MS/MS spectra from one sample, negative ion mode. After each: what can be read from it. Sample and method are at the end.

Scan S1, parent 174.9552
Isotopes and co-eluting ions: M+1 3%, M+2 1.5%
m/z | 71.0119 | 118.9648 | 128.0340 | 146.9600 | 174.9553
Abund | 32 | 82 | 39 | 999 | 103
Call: Likely inorganic or metal-containing ion. Confidence 0.80. RT 204 s. Energy setting: 30.

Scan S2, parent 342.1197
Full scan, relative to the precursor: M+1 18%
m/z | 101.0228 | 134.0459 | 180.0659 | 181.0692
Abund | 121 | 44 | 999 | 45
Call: C15H20NO8-; most likely C15H21NO8 as [M-H]-. No structure assigned. Confidence 0.89. RT 205 s. Energy setting: 30.
Peak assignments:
101.0228 C4H5O3-
134.0459 C4H8NO4-
180.0659 C9H10NO3-
Chance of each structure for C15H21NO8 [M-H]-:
beta-Glucopyranosyl-O-tyrosine, NC(Cc1ccc(OC2OC(CO)C(O)C(O)C2O)cc1)C(=O)O, p=0.06
NC(Cc1ccc(O)cc1)C(=O)OCC1(O)OC(CO)C(O)C1O, p=0.05
none of these, p=0.89

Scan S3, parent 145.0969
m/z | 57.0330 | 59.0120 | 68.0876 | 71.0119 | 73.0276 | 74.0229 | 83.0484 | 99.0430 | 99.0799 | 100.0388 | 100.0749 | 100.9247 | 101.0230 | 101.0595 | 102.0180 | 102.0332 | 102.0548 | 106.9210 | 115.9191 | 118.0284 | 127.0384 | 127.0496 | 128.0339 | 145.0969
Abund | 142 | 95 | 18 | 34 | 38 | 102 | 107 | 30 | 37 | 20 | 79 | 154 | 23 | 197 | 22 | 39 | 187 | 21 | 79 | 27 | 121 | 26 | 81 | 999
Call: C6H13N2O2-; most likely C6H14N2O2 as [M-H]-. No structure assigned. Confidence 0.82. The spectrum may be mixed. RT 209 s. Energy setting: 30.
Peak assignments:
57.0330 C3H5O- (C3H8N2O lost)
59.0120 C2H3O2- (C4H10N2 lost)
71.0119 C3H3O2- (C3H10N2 lost)
73.0276 C3H5O2- (C3H8N2 lost)
74.0229 C2H4NO2- (C4H9N lost)
83.0484 C5H7O- (CH6N2O lost)
99.0430 C5H7O2- (CH6N2 lost)
100.0388 C4H6NO2- (C2H7N lost)
100.0749 C5H10NO- (CH3NO lost)
101.0595 C5H9O2- (CH4N2 lost)
102.0548 C4H8NO2- (C2H5N lost)
145.0969 C6H13N2O2- (precursor)

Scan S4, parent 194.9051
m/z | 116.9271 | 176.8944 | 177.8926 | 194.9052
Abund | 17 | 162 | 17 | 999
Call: Likely inorganic or metal-containing ion. Confidence 0.80. RT 209 s. Energy setting: 30.

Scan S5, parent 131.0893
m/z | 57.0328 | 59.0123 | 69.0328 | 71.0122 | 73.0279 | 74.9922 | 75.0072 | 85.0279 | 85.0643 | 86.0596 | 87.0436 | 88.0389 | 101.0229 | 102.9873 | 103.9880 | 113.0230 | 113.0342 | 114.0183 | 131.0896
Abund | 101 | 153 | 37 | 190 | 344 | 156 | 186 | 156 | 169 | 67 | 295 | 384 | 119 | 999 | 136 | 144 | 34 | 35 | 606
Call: C6H12NO2-; most likely C6H13NO2 as [M-H]-. No structure assigned. The selected precursor is its M+1 isotope peak. Confidence 0.76. The spectrum may be mixed. RT 206 s. Energy setting: 30.

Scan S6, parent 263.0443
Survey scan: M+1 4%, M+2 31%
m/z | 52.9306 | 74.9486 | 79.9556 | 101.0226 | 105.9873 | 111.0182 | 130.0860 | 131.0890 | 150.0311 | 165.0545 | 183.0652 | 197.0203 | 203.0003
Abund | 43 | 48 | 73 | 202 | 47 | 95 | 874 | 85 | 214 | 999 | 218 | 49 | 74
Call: Formula candidates: C7H11N4O5S- 0.18. RT 202 s. Energy setting: 30.

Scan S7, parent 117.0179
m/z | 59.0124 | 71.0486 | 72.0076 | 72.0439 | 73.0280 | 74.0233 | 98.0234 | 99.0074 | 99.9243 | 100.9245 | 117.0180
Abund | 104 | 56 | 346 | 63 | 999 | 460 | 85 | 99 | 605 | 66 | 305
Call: Neutral losses: CO2 to 73.0280. Low-mass fragments fit 73.0280 C3H5O2-, 72.0076 C2H2NO2-, 59.0124 C2H3O2-. The spectrum may be mixed. RT 207 s. Energy setting: 30.

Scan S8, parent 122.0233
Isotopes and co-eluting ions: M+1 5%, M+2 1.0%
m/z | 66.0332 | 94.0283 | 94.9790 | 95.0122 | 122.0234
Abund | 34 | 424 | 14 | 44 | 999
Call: C6H4NO2-; most likely C6H5NO2 as [M-H]-. No structure assigned. Confidence 0.89. RT 202 s. Energy setting: 30.
Peak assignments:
66.0332 C4H4N- (C2O2 lost)
94.0283 C5H4NO- (CO lost)
95.0122 C5H3O2- (HCN lost)
122.0234 C6H4NO2- (precursor)

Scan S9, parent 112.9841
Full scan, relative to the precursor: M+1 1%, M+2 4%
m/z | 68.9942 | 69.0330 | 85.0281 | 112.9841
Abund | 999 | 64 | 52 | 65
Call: Likely Trifluoroacetic acid, O=C(O)C(F)(F)F (C2HF3O2, [M-H]-). This scan alone may not settle the call. Confidence 0.77. RT 210 s. Energy setting: 30.
Peak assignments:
68.9942 CF3- (CO2 lost)
112.9841 C2F3O2- (precursor)
Chance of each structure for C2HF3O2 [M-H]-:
Trifluoroacetic acid, O=C(O)C(F)(F)F, p=0.77
none of these, p=0.23

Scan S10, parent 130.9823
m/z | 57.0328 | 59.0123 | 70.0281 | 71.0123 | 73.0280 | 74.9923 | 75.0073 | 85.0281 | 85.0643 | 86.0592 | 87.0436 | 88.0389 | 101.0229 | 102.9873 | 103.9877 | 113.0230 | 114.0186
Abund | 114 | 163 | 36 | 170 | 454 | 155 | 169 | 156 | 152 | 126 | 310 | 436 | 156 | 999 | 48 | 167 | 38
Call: Neutral losses: CO to 102.9873. The spectrum may be mixed. RT 202 s. Energy setting: 30.

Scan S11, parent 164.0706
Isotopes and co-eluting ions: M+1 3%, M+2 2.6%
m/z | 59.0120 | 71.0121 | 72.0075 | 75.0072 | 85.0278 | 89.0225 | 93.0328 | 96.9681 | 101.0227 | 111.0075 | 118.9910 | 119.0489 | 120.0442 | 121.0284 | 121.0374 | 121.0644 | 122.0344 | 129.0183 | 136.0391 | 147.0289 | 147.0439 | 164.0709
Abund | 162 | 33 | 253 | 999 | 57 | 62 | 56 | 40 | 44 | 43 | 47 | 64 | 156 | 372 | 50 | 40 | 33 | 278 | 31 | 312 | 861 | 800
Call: The ion is C9H10NO2-. Confidence 1.00. RT 206 s. Energy setting: 30.
Peak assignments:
59.0120 C2H3O2-
72.0075 C2H2NO2- (C7H8 lost)
85.0278 C4H5O2- (C5H5N lost)
93.0328 C6H5O- (C3H5NO lost)
119.0489 C8H7O- (CH3NO lost)
120.0442 C7H6NO- (C2H4O lost)
121.0284 C7H5O2- (C2H5N lost)
147.0439 C9H7O2- (NH3 lost)
164.0709 C9H10NO2- (precursor)

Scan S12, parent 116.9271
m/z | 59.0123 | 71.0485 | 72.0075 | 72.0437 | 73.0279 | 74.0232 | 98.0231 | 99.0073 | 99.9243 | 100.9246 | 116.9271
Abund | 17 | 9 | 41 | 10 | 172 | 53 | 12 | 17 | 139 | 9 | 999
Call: Not annotated. RT 207 s. Energy setting: 30.

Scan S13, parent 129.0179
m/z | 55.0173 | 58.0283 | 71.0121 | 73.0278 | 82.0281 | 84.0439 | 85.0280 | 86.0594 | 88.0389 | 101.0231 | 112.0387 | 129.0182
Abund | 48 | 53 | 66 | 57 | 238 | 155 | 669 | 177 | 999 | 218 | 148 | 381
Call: The ion is C5H5O4-. This scan alone may not settle the call. The spectrum may be mixed. RT 208 s. Energy setting: 30.

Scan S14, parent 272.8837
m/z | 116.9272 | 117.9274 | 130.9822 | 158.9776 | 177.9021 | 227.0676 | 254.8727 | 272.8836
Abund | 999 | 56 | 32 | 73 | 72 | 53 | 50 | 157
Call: Likely inorganic or metal-containing ion. Confidence 0.80. RT 200 s. Energy setting: 30.

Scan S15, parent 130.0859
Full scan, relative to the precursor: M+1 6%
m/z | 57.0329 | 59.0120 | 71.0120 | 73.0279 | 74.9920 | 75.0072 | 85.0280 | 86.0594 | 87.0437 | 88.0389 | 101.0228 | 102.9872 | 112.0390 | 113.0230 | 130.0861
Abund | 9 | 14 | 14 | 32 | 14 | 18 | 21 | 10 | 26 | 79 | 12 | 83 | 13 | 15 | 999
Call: C6H12NO2-; most likely C6H13NO2 as [M-H]-. No structure assigned. Confidence 0.86. RT 203 s. Energy setting: 30.
Peak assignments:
57.0329 C3H5O- (C3H7NO lost)
59.0120 C2H3O2- (C4H9N lost)
71.0120 C3H3O2- (C3H9N lost)
73.0279 C3H5O2- (C3H7N lost)
85.0280 C4H5O2- (C2H7N lost)
86.0594 C4H8NO- (C2H4O lost)
87.0437 C4H7O2- (C2H5N lost)
88.0389 C3H6NO2- (C3H6 lost)
130.0861 C6H12NO2- (precursor)

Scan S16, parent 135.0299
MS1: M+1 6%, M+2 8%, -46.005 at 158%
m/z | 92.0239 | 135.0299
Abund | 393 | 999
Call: The ion is C5H3N4O-. This scan alone may not settle the call. Confidence 0.98. RT 200 s. Energy setting: 30.
Peak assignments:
92.0239 C4H2N3- (HNCO lost)
135.0299 C5H3N4O- (precursor)

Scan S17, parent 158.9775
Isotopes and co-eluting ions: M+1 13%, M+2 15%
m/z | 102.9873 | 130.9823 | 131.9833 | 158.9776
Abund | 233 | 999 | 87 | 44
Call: Likely magnesium adduct ion: MgC3H3O6-. Confidence 0.86. RT 206 s. Energy setting: 30.

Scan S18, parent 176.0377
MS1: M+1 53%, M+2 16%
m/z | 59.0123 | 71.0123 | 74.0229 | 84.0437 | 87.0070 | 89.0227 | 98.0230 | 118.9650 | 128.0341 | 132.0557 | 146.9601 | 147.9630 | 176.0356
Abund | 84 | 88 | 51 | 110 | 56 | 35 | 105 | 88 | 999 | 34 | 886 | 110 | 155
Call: Neutral losses: CH4S to 128.0341. Low-mass fragments fit 87.0070 C3H3O3-, 74.0229 C2H4NO2-, 71.0123 C3H3O2-, 59.0123 C2H3O2-. RT 208 s. Energy setting: 30.

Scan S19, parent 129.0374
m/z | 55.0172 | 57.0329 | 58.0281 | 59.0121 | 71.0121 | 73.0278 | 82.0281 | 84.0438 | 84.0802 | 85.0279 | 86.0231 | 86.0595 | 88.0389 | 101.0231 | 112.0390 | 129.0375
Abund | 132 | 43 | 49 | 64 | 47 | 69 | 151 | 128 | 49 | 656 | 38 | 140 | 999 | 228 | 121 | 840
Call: Ion formula probably C5H6NO3-. The selected precursor is its M+1 isotope peak. Confidence 0.58. The spectrum may be mixed. RT 204 s. Energy setting: 30.

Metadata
Organism or sample type: Mus musculus
MS platform: Thermo Q Exactive Orbitrap
Preparation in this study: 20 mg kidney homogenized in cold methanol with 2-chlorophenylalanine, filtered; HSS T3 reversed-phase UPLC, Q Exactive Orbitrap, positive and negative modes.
Material: kidney
Treatment: unilateral ischemia-reperfusion (UIR)
Time: day 21 after surgery
Strain: C57BL/6
Method: negative mode
Project: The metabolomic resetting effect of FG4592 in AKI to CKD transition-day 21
